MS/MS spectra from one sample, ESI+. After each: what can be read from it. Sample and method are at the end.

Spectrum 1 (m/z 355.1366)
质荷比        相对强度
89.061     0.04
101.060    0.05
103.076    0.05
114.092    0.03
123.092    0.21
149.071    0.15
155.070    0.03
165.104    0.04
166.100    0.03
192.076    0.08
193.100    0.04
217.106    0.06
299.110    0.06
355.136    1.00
Tentative composition C15H24NaO8+. Another ion of the same compound would help confirm this. Retention 2.8 min.

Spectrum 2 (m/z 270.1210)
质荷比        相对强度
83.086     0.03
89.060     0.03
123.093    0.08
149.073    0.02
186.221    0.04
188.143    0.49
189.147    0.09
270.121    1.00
Tentative composition C13H17N3NaO2+. Another ion of the same compound would help confirm this. Retention 3.8 min.

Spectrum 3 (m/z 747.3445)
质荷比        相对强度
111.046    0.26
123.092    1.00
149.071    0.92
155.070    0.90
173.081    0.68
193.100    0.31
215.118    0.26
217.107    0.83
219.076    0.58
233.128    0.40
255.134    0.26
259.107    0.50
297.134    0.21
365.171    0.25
By mass alone: 111.046 C6H7O2+. Retention 4.2 min.

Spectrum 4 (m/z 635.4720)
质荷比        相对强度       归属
89.060     0.15
103.076    0.23       C5H11O2+
133.086    0.08
147.101    0.05       C7H15O3+
309.246    0.06       C19H33O3+
309.279    1.00       C20H37O2+
310.282    0.26
Tentatively CCCCCCCCC=CCCCCCCCC(=O)OCCOCCOCCOCCOCCOCCOCCOCCO or a related isomer (C34H66O10, [M+H]+). Class: Fatty Acyls. (p = 0.64). Retention 8.2 min.
Ranked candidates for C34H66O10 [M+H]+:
  CCCCCCCCC=CCCCCCCCC(=O)OCCOCCOCCOCCOCCOCCOCCOCCO (0.64)
  not listed (0.36)

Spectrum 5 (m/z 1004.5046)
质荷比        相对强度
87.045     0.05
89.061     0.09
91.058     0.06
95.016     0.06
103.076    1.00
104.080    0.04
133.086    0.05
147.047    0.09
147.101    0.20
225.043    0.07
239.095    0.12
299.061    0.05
By mass alone: 89.061 C4H9O2+, 87.045 C4H7O2+. Retention 10.1 min.

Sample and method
Sample origin: Homo sapiens
Instrument: Q Exactive
Study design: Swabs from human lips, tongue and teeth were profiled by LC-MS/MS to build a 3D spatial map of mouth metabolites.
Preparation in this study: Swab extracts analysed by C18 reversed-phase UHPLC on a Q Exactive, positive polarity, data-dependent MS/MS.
Method: C18 RP-UHPLC, Q Exactive, positive mode
Material: mouth swab
Title: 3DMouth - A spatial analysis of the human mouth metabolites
